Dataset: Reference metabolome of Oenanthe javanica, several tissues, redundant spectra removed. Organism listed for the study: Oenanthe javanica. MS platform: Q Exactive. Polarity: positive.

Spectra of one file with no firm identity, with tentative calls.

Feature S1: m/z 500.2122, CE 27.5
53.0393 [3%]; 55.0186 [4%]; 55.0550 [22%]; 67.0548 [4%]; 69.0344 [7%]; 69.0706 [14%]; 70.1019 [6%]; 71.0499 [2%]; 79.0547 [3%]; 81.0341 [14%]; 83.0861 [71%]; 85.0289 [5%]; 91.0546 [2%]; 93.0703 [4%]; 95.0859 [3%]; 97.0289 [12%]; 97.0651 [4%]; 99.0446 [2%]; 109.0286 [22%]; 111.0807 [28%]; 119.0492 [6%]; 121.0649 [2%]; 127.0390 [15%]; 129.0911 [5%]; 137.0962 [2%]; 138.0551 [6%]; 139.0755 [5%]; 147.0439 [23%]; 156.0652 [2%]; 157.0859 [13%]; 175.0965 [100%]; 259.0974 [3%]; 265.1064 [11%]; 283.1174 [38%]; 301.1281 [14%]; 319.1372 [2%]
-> Best ion formula, uncertain: C23H34NO11+. The call may need more than this one scan. Estimated probability 0.71.
Chance of each structure for C23H30O11 [M+NH4]+: 0.07 Hovetrichoside A, COc1cc(C(CO)C(OC2OC(CO)C(O)C(O)C2O)c2ccc(O)c(OC)c2)ccc1O | 0.07 COc1cc(C(CO)C(O)c2ccc(OC3OC(CO)C(O)C(O)C3O)c(OC)c2)ccc1O | 0.86 something else

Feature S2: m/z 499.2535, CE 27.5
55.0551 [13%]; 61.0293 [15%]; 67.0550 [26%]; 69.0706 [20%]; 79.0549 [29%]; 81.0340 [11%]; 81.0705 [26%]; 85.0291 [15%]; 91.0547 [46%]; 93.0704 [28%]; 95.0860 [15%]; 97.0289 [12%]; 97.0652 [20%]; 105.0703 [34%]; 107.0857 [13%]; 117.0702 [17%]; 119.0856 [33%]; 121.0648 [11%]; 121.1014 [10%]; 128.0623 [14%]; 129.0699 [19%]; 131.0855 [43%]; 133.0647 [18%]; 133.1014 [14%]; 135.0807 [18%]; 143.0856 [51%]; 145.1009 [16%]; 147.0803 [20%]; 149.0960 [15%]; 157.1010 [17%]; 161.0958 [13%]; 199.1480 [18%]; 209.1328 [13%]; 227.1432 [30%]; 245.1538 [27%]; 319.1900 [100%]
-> Mass differences fit C6H12O6 to 319.1900. Ion C25H39O10+, likely [M+H]+ of C25H38O10; structure open. Estimated probability 0.74.

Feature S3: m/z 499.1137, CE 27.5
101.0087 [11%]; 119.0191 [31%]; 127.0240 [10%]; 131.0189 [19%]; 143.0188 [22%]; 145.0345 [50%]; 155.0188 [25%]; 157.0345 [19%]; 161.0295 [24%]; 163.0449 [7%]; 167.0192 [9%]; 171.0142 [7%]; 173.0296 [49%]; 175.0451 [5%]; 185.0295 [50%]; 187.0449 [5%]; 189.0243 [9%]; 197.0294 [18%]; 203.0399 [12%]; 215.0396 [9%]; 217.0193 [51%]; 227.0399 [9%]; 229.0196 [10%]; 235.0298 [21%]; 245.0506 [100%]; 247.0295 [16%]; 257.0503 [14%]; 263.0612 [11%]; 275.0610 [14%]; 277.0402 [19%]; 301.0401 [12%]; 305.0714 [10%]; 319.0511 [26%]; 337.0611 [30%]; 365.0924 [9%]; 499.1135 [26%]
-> Mass differences fit C6H10O5 to 337.0611, C6H12O6 to 319.0511. Candidate ion formulas, none certain: C22H24N2NaO8S+ (score 0.09, explains 95%).

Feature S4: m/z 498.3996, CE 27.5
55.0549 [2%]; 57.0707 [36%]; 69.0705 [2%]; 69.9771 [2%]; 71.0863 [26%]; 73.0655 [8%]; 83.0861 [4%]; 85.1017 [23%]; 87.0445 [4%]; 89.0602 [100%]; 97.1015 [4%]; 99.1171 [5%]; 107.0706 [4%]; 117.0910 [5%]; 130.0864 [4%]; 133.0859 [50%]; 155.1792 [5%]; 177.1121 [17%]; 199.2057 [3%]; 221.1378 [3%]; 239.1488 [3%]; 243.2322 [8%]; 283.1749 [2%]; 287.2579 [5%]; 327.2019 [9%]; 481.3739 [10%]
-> [M+NH4]+ of C25H52O8; a weak lead is CCCCCCCCCCCOCCOCCOCCOCCOCCOCCOCCO or something close to it. Class: Organooxygen compounds. Estimated probability 0.52.
Chance of each structure for C25H52O8 [M+NH4]+: 0.30 CCCCCCCCCCOCC(C)OCCOCCOCCOCCOCCOCCO | 0.12 CCCCCCCCCCCOCCOCCOCCOCCOCCOCCOCCO | 0.58 something else

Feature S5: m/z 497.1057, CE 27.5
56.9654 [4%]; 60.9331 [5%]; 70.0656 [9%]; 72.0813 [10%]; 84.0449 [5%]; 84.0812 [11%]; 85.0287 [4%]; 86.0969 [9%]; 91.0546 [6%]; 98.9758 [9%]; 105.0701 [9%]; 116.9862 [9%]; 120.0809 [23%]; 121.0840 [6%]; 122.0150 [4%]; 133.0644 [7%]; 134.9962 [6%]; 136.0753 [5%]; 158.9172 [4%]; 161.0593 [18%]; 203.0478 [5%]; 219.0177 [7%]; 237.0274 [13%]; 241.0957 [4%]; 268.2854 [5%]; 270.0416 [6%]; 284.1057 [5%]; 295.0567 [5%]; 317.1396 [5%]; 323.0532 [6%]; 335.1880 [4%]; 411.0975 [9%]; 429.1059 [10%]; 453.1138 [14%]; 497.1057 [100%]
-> Fragments with one fitting formula: 120.0809 C8H10N+, 105.0701 C8H9+, 91.0546 C7H7+, 86.0969 C5H12N+, 84.0812 C5H10N+, 84.0449 C4H6NO+, 72.0813 C4H10N+, 70.0656 C4H8N+. Possible markers: 120.0809 (phenylalanine immonium), 91.0546 (benzyl or tropylium), 86.0969 (leucine or isoleucine immonium).

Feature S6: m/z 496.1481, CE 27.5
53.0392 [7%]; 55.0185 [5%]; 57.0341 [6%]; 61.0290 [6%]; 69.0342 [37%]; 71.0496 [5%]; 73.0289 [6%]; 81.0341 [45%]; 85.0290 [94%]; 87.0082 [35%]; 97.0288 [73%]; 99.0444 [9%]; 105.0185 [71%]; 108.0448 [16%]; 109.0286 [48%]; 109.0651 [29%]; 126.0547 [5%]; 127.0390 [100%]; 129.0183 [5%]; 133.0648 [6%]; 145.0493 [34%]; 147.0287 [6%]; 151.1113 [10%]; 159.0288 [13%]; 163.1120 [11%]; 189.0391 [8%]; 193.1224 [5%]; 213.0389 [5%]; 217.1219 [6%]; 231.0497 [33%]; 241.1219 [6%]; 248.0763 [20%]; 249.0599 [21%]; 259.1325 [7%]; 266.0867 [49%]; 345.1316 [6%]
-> Best ion formula, uncertain: C19H30NO12S+. Estimated probability 0.82.

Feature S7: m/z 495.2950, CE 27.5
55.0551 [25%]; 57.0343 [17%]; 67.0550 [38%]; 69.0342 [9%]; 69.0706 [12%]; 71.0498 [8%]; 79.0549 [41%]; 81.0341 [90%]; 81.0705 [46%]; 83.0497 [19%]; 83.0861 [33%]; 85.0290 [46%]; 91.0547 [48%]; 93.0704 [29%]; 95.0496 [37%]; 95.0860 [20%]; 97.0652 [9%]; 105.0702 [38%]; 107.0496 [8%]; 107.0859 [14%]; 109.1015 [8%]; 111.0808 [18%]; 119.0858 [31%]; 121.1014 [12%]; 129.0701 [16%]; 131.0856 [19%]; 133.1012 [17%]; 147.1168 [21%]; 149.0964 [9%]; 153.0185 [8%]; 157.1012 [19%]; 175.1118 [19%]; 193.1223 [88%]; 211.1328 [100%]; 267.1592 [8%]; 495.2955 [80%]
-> Best ion formula, uncertain: C27H43O8+. Estimated probability 0.83.

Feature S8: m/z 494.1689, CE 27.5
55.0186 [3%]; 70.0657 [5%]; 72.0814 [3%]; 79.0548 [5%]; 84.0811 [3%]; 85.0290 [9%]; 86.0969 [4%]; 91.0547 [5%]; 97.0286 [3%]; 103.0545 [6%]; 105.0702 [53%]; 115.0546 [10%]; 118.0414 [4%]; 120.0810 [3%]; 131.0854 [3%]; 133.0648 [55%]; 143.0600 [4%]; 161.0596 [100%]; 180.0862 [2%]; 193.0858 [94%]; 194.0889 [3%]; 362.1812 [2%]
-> Fragments with one fitting formula: 115.0546 C9H7+, 105.0702 C8H9+, 103.0545 C8H7+, 85.0290 C4H5O2+, 70.0657 C4H8N+. Candidate ion formulas, none certain: C20H32NO11S+ (score 0.56, explains 89%).
